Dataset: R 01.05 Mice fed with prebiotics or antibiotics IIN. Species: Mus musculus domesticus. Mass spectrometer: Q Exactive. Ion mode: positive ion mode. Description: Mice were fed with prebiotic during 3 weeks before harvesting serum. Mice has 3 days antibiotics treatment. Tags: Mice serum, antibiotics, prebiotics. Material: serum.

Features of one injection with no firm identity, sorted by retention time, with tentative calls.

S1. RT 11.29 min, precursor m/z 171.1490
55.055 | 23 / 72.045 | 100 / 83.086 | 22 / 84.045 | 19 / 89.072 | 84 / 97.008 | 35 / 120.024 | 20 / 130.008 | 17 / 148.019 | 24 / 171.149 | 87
Fragments: 89.072 C3H9N2O+, 72.045 C3H6NO+. Likely formula C9H18N2O ([M+H]+, ion C9H19N2O+). Confidence 0.78.
Candidates for C9H18N2O [M+H]+, with the chance of each: 3-Cyclohexyl-1,1-dimethylurea, CN(C)C(=O)NC1CCCCC1, p=0.43; none of these, p=0.57

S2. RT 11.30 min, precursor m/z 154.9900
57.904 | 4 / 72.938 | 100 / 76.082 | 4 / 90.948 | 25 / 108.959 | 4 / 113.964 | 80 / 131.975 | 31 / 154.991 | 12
Likely inorganic or metal-containing ion. Confidence 0.80.

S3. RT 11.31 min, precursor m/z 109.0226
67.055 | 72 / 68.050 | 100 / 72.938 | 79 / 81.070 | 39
Likely inorganic or metal-containing ion. A better scan would help confirm this. Confidence 0.78.
